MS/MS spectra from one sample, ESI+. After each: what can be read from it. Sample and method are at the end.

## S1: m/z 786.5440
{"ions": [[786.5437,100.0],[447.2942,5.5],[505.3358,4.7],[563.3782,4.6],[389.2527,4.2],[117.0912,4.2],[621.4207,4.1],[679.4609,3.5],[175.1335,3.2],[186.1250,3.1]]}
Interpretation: Tentative composition C44H78NNaO7P+. This ion alone may not settle the call. Retention time: 579 s.

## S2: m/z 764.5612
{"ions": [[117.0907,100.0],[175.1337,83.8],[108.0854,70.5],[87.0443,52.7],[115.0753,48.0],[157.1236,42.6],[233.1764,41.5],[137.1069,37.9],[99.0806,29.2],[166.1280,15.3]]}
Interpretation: Tentative composition C44H79NO7P+. This scan alone may not settle the call. Retention time: 580 s.
Fragment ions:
- 233.1764 C12H25O4+
- 175.1337 C9H19O3+
- 117.0907 C6H13O2+
- 115.0753 C6H11O2+
- 99.0806 C6H11O+
- 87.0443 C4H7O2+

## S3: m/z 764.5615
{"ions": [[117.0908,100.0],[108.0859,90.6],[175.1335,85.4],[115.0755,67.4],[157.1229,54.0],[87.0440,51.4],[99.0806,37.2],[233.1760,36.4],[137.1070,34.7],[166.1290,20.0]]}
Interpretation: Likely the lipid PC O-36:6 (C44H78NO7P, [M+H]+). This scan alone may not settle the call. Retention time: 581 s.
Fragment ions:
- 233.1760 C12H25O4+
- 175.1335 C9H19O3+
- 157.1229 C9H17O2+
- 117.0908 C6H13O2+
- 115.0755 C6H11O2+
- 99.0806 C6H11O+
- 87.0440 C4H7O2+

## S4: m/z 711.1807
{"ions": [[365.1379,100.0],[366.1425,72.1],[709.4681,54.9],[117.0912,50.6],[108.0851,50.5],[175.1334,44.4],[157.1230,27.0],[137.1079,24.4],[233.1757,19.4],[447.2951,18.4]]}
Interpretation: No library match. No formula scored well. Fragments with one fitting formula: 157.1230 C9H17O2+, 137.1079 C8H13N2+. Retention time: 583 s.

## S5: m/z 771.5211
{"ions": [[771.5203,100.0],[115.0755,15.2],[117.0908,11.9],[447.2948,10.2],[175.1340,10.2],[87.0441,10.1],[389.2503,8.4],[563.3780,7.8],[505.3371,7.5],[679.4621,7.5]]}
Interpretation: Tentative composition C42H76O10P+. Retention time: 584 s.
Fragment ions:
- 771.5203 C42H76O10P+ precursor
- 389.2503 C27H33O2+
- 175.1340 C9H19O3+
- 117.0908 C6H13O2+
- 115.0755 C6H11O2+
- 87.0441 C4H7O2+

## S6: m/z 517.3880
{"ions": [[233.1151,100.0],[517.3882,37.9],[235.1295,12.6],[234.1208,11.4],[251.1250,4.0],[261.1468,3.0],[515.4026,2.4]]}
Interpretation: Likely formula C30H54O5 ([M+Na]+, ion C30H54NaO5+). Retention time: 584 s.
Fragment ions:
- 517.3882 C30H54NaO5+ precursor
- 235.1295 C12H20NaO3+
- 233.1151 C12H18NaO3+

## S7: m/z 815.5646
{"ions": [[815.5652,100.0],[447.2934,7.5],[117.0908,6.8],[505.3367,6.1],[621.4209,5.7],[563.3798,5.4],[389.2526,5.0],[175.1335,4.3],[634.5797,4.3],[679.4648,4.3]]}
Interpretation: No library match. No formula scored well. Retention time: 587 s.

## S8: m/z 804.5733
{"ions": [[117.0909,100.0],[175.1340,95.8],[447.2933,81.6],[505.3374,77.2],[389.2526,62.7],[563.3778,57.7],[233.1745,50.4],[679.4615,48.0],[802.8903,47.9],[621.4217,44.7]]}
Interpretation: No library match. No formula scored well. Retention time: 588 s.

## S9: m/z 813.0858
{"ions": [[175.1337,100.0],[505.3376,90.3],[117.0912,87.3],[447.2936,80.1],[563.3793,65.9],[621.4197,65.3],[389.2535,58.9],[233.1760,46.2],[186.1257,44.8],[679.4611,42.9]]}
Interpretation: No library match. No formula scored well. Retention time: 588 s.

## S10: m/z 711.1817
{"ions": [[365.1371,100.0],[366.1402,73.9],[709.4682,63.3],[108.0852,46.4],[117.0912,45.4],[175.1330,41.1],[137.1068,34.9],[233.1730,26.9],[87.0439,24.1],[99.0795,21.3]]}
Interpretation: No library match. No formula scored well. Fragments with one fitting formula: 137.1068 C8H13N2+, 87.0439 C4H7O2+. Retention time: 588 s.

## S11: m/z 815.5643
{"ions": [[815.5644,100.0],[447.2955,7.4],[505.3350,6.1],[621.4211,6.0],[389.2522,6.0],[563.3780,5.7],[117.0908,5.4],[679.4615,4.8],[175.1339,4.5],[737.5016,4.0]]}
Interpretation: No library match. No formula scored well. Retention time: 589 s.

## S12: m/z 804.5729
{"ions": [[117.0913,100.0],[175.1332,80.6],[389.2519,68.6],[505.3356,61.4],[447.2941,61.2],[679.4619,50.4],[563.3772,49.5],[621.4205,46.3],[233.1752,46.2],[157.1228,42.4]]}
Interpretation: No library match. No formula scored well. Fragments with one fitting formula: 157.1228 C9H17O2+, 117.0913 C6H13O2+. Retention time: 589 s.

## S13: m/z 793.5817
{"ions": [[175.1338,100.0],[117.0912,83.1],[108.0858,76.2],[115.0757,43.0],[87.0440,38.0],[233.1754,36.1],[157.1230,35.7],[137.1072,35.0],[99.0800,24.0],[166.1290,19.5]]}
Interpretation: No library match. No formula scored well. Fragments with one fitting formula: 157.1230 C9H17O2+, 137.1072 C8H13N2+, 115.0757 C6H11O2+, 87.0440 C4H7O2+. Retention time: 591 s.

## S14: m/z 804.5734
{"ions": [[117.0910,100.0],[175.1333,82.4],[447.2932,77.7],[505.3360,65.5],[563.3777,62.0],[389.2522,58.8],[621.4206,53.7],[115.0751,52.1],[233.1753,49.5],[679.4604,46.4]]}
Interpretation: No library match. No formula scored well. Retention time: 593 s.

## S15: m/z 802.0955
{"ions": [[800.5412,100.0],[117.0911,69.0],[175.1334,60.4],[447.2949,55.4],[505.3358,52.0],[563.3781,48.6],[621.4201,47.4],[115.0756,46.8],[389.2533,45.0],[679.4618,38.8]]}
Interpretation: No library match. No formula scored well. Retention time: 594 s.

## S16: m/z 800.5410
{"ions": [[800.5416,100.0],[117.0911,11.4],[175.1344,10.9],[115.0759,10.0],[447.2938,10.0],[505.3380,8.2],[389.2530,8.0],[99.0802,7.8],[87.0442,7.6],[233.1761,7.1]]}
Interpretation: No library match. No formula scored well. Fragments with one fitting formula: 115.0759 C6H11O2+, 87.0442 C4H7O2+. Retention time: 597 s.

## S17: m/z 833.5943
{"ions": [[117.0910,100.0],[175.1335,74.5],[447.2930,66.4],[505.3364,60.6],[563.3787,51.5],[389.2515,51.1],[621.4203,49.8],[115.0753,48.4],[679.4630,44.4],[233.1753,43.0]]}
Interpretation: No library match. No formula scored well. Retention time: 604 s.

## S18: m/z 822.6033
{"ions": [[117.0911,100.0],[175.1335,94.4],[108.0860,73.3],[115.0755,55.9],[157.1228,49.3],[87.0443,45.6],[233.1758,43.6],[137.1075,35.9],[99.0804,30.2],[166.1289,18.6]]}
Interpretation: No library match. No formula scored well. Fragments with one fitting formula: 157.1228 C9H17O2+, 137.1075 C8H13N2+, 87.0443 C4H7O2+. Retention time: 604 s.

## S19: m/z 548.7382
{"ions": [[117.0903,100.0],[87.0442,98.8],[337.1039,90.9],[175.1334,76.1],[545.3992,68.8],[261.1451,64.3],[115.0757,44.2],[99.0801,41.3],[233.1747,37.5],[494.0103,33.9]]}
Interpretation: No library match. No formula scored well. Fragments with one fitting formula: 115.0757 C6H11O2+, 87.0442 C4H7O2+. Retention time: 606 s.

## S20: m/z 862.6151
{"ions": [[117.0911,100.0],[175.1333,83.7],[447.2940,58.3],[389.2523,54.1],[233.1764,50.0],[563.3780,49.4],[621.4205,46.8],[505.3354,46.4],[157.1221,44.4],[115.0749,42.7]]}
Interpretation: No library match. No formula scored well. Retention time: 616 s.

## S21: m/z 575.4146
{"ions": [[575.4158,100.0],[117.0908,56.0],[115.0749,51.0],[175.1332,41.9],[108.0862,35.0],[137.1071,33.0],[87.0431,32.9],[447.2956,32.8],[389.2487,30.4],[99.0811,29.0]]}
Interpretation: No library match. No formula scored well. Fragments with one fitting formula: 137.1071 C8H13N2+, 99.0811 C6H11O+. Retention time: 616 s.

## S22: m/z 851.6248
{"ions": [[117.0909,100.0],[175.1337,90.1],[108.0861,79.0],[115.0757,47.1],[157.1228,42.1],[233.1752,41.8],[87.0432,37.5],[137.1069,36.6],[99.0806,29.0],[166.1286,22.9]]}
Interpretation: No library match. No formula scored well. Fragments with one fitting formula: 157.1228 C9H17O2+, 137.1069 C8H13N2+, 115.0757 C6H11O2+. Retention time: 617 s.

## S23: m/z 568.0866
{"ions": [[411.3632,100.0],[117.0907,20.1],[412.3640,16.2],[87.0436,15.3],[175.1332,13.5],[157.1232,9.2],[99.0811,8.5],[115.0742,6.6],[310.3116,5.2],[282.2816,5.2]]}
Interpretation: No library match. No formula scored well. Fragments with one fitting formula: 157.1232 C9H17O2+, 99.0811 C6H11O+, 87.0436 C4H7O2+. Retention time: 619 s.

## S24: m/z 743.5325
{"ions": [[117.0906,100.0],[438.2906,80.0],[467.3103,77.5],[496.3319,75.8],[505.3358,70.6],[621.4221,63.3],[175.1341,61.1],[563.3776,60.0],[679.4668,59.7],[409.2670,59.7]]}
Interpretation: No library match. No formula scored well. Retention time: 620 s.

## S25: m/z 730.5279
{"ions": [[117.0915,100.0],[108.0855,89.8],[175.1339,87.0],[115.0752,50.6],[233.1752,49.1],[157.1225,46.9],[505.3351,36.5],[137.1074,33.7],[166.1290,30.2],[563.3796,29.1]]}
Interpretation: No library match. No formula scored well. Fragments with one fitting formula: 137.1074 C8H13N2+, 117.0915 C6H13O2+. Retention time: 620 s.

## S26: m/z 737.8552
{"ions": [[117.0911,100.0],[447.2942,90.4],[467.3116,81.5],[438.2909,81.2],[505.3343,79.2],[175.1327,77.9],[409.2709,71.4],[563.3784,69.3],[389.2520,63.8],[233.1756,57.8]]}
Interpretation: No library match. No formula scored well. Retention time: 624 s.

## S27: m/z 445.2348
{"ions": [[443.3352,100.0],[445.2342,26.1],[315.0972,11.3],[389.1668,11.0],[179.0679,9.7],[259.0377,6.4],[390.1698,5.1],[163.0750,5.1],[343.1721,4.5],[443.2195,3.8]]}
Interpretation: Tentative composition C20H39NaO7P+. Some main peaks are unassigned, so the spectrum may be mixed. Retention time: 627 s.

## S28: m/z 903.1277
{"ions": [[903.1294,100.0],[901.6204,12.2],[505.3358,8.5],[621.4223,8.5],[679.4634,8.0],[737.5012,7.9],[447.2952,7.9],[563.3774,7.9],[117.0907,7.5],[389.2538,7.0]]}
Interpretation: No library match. No formula scored well. Retention time: 629 s.

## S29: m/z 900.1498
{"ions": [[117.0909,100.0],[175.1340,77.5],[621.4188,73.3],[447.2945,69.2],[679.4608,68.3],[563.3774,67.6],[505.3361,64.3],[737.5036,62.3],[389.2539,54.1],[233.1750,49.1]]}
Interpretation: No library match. No formula scored well. Retention time: 631 s.

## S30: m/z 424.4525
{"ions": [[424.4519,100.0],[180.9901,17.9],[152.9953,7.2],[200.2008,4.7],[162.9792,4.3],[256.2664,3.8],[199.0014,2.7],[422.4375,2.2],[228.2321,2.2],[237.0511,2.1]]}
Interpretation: Ion formula C28H58NO+; adduct and structure open. This scan alone may not settle the call. Retention time: 652 s.

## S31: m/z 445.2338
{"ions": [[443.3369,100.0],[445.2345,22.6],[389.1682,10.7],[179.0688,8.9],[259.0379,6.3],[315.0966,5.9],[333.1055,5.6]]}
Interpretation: Ion formula C20H39NaO7P+; adduct and structure open. This ion alone may not settle the call. Some main peaks are unassigned, so the spectrum may be mixed. Retention time: 661 s.

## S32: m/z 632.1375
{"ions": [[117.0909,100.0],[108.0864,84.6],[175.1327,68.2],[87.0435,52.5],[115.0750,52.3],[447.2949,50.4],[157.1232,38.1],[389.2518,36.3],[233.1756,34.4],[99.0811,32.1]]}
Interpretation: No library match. No formula scored well. Fragments with one fitting formula: 157.1232 C9H17O2+, 99.0811 C6H11O+, 87.0435 C4H7O2+. Retention time: 663 s.

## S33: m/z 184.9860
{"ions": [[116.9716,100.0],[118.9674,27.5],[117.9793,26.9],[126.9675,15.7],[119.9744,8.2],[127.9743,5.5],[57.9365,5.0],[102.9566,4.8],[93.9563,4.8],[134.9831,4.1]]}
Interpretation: Likely inorganic or metal-containing ion. Retention time: 671 s.

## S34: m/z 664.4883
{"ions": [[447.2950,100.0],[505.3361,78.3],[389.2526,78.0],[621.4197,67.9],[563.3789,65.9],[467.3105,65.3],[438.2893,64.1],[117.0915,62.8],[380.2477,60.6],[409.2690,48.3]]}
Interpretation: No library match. No formula scored well. Fragments with one fitting formula: 117.0915 C6H13O2+. Retention time: 672 s.

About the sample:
Species: Homo sapiens
Mass spectrometer: maXis
Preparation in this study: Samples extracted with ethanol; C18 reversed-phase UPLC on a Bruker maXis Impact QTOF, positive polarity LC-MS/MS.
Clinical group: healthy late preterm infant
Material: oral cavity swab
Method: C18 RP-UPLC maXis Impact positive mode
